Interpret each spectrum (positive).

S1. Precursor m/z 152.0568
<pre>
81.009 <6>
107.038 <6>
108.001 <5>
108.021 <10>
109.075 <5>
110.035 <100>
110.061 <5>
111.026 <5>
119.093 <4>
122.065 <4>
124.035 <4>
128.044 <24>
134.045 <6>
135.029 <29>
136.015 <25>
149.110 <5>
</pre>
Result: Composition C5H6N5O+; not identified further. Likely class: Imidazopyrimidines. A better scan would help confirm this. Observed at 24 s.
Peaks:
  110.035 C4H4N3O+
  81.009 C3HN2O+

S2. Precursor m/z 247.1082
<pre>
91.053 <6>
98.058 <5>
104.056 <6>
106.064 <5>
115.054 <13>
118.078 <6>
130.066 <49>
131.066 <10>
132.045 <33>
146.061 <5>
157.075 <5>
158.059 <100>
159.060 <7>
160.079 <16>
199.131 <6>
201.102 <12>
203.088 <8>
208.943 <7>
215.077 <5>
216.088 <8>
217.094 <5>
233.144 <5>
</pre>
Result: Composition C13H15N2O3+; not identified further. A better scan would help confirm this. Observed at 54 s.
Peaks:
  201.102 C12H13N2O+
  158.059 C10H8NO+
  157.075 C10H9N2+
  146.061 C9H8NO+
  132.045 C8H6NO+
  115.054 C9H7+

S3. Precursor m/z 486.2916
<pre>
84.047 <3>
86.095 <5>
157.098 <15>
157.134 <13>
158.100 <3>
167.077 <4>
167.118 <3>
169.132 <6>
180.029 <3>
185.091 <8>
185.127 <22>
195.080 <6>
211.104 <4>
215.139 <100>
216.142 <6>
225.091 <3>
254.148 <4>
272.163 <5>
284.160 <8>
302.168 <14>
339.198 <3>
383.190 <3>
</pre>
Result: C22H40N5O7+; most likely C22H39N5O7 as [M+H]+. No structure assigned. A better scan would help confirm this. Observed at 162 s.
Peaks:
  302.168 C8H24N5O7+
  284.160 C13H22N3O4+
  215.139 C10H19N2O3+
  195.080 C14H11O+
  157.134 C8H17N2O+
  157.098 C7H13N2O2+

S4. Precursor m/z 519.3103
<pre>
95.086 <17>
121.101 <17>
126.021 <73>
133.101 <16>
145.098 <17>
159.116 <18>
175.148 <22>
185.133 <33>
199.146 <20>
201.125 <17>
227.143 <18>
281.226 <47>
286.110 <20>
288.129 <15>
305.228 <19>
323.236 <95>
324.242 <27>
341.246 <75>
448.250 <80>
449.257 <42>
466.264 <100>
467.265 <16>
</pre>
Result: Likely CC(CC(=O)NCCS(=O)(=O)O)C1CCC2C3C(O)CC4CC(O)CCC4(C)C3CC(O)C12C or a close isomer (C25H43NO7S, [M+NH4]+). Observed at 223 s.
Peaks:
  466.264 C25H40NO5S+
  449.257 C22H41O7S+
  323.236 C15H35N2O3S+
  286.110 C13H20NO4S+
  281.226 C21H29+
  227.143 C16H19O+
  185.133 C14H17+
  175.148 C13H19+
  159.116 C12H15+
  145.098 C6H13N2O2+
  133.101 C10H13+
  121.101 C9H13+
  95.086 C7H11+
Ranked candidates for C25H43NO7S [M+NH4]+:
  CC(CC(=O)NCCS(=O)(=O)O)C1CCC2C3C(O)CC4CC(O)CCC4(C)C3CC(O)C12C 0.12
  other 0.88

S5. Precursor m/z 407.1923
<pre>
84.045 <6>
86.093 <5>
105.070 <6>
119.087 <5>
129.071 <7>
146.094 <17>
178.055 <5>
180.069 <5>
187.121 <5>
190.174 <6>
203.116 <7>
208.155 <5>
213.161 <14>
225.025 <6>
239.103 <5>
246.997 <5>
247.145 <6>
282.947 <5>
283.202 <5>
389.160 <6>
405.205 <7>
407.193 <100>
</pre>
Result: By mass alone: 129.071 C10H9+, 105.070 C8H9+, 84.045 C4H6NO+. No formula scored well. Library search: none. Observed at 228 s.

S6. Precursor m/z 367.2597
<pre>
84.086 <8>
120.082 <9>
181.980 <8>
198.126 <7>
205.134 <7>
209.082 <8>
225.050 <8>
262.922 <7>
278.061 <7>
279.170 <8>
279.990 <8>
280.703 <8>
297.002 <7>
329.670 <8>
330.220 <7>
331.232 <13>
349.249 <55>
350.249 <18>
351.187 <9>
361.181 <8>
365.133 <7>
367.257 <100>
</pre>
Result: Mass differences fit H2O to 349.249. By mass alone: 120.082 C8H10N+. No formula scored well. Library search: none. Observed at 243 s.

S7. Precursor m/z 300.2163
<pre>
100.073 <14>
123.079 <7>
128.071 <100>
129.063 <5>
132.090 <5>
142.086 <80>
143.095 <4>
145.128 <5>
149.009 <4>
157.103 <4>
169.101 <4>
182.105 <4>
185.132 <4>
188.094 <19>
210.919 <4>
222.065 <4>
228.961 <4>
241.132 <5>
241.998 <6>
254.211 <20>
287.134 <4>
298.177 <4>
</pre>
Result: Ion formula probably C16H30NO4+. A better scan would help confirm this. Observed at 270 s.
Peaks:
  254.211 C15H28NO2+
  185.132 C14H17+
  142.086 C7H12NO2+
  128.071 C6H10NO2+

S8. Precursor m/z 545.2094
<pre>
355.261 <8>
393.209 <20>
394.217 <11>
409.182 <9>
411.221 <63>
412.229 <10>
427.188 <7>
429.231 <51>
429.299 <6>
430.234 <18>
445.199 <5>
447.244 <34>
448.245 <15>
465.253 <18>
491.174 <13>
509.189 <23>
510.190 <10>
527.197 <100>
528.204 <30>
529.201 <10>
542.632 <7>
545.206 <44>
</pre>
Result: Mass differences fit 2 H2O to 509.189, SO3 to 465.253. No formula scored well. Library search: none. Observed at 280 s.

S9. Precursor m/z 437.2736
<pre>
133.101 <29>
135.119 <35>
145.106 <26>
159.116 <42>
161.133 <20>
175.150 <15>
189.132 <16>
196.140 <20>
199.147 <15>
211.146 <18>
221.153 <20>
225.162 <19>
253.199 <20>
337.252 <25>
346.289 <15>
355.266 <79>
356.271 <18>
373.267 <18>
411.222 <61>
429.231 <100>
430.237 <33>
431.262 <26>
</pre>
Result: By mass alone: 161.133 C12H17+, 133.101 C10H13+. No formula scored well. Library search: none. Observed at 294 s.

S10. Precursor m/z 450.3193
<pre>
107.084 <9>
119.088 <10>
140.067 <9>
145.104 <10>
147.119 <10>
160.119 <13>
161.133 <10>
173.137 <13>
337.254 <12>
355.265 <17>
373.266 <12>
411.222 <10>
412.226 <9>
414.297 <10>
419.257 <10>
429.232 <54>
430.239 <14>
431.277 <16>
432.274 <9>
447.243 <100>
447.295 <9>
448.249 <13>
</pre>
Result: Ion formula probably C26H44NO5+. A better scan would help confirm this. Much of the strong signal is not assigned to this ion. Observed at 297 s.

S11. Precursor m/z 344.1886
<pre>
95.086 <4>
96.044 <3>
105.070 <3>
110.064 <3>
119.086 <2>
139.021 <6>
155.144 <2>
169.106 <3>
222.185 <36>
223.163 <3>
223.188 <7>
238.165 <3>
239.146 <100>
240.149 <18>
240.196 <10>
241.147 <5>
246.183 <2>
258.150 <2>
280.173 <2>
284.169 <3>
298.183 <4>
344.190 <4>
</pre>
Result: Ion formula probably C17H30NO4S+. Observed at 303 s.
Peaks:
  344.190 precursor
  240.196 C14H26NO2+
  239.146 C14H23OS+
  222.185 C14H24NO+
  139.021 C7H7OS+
  95.086 C7H11+

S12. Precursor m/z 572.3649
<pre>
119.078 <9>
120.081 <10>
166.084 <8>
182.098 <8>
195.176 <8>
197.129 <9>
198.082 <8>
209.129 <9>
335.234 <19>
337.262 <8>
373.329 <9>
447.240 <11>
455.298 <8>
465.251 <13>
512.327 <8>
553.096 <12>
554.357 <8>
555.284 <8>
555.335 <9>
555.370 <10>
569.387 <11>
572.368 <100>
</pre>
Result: Ion formula probably C30H51N3NaO6+. This ion alone may not settle the call. Observed at 307 s.

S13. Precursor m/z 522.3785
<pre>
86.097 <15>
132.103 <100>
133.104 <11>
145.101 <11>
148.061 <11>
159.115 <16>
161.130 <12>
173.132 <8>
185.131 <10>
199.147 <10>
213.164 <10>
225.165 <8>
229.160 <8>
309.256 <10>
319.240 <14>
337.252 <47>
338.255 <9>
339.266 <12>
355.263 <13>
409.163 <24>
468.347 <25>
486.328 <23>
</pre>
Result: C30H52NO6+; most likely C30H51NO6 as [M+H]+. No structure assigned. Much of the strong signal is not assigned to this ion. Observed at 316 s.

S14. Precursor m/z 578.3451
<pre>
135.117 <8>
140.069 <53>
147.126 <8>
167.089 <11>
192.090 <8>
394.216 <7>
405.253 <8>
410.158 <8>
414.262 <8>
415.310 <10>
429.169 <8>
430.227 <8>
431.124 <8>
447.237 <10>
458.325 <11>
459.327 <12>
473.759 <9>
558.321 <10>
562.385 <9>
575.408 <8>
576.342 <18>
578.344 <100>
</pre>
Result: Ion formula probably C33H49NNaO6+. This ion alone may not settle the call. Observed at 321 s.

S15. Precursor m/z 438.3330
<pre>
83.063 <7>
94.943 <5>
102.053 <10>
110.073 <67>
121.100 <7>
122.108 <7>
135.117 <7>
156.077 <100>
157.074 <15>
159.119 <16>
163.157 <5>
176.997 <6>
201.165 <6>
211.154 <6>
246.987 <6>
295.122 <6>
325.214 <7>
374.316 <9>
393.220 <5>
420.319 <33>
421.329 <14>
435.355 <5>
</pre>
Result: C24H44N3O4+; most likely C24H43N3O4 as [M+H]+. No structure assigned. Likely class: Carboxylic acids and derivatives. Observed at 328 s.
Peaks:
  421.329 C24H43N3O3+•
  374.316 C23H40N3O+
  325.214 C17H29N2O4+
  156.077 C6H10N3O2+
  135.117 C10H15+
Ranked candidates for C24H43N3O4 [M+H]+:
  CCCCCCCCCCCCCCCC(O)CC(=O)NC(Cc1cnc[nH]1)C(=O)O (in silico) 0.12
  CCCCCCCCCCCCCCCCC(O)C(=O)NC(Cc1cnc[nH]1)C(=O)O (in silico) 0.06
  other 0.82

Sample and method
Sample origin: Mus musculus
Acquired on: impact
Study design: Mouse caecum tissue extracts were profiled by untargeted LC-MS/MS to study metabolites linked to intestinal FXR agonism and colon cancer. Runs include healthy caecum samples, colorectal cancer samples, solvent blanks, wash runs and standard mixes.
Sample: material: caecum tissue; method: C18 RP-UHPLC, Bruker Maxis Impact, positive ESI; health: healthy; extract: methanol-water (1:1)
Dataset: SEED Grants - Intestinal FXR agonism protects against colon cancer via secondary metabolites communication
